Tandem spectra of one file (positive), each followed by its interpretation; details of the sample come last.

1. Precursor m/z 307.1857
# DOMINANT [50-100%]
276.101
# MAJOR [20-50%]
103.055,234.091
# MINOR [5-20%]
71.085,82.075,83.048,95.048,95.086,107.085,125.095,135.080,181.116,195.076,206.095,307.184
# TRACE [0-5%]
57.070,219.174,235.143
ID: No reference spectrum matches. Formula: undetermined. Fragments with one fitting formula: 107.085 C8H11+, 103.055 C8H7+, 95.086 C7H11+, 71.085 C5H11+.

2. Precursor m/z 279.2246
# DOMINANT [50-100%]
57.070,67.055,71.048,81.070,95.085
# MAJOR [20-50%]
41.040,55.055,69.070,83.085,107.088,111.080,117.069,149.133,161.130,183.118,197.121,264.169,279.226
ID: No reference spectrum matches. Formula: undetermined. Fragments with one fitting formula: 69.070 C5H9+, 57.070 C4H9+.

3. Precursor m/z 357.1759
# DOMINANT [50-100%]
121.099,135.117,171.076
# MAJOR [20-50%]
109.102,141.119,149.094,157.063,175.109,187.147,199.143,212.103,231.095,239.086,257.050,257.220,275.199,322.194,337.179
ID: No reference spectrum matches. Formula: undetermined. Fragments with one fitting formula: 135.117 C10H15+, 109.102 C8H13+.

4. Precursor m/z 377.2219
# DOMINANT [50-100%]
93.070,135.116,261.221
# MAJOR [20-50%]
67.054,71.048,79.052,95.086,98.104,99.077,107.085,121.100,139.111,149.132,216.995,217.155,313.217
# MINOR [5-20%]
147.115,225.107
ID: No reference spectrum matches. Formula: undetermined. Fragments with one fitting formula: 149.132 C11H17+, 121.100 C9H13+, 107.085 C8H11+, 95.086 C7H11+, 93.070 C7H9+, 67.054 C5H7+.

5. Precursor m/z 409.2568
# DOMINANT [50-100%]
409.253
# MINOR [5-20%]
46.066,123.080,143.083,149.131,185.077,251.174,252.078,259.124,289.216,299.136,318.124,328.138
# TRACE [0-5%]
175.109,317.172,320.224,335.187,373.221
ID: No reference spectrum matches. Formula: undetermined. Fragments with one fitting formula: 46.066 C2H8N+.

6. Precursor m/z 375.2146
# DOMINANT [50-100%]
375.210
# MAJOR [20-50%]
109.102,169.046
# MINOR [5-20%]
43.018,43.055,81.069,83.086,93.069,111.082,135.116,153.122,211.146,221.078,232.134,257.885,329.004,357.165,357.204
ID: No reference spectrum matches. Formula: undetermined. Neutral losses: H2O to 357.204. Fragments with one fitting formula: 135.116 C10H15+, 93.069 C7H9+, 83.086 C6H11+, 43.018 C2H3O+.

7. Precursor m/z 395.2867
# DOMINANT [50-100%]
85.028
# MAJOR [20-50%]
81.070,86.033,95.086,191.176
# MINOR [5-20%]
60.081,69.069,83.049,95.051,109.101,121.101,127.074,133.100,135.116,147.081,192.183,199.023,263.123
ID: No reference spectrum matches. Formula: undetermined. Fragments with one fitting formula: 133.100 C10H13+, 121.101 C9H13+, 109.101 C8H13+, 95.086 C7H11+, 85.028 C4H5O2+, 81.070 C6H9+, 69.069 C5H9+, 60.081 C3H10N+. Often a marker: 85.028 (the acylcarnitine marker); isomers are possible.

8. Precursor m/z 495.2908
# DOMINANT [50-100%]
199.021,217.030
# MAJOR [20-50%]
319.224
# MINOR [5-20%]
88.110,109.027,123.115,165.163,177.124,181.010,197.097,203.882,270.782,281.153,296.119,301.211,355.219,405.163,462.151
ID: Best ion formula, uncertain: C25H44NaO8+.

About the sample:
Organism or sample type: Homo sapiens
Mass spectrometer: 6545 Q-TOF LC/MS
Study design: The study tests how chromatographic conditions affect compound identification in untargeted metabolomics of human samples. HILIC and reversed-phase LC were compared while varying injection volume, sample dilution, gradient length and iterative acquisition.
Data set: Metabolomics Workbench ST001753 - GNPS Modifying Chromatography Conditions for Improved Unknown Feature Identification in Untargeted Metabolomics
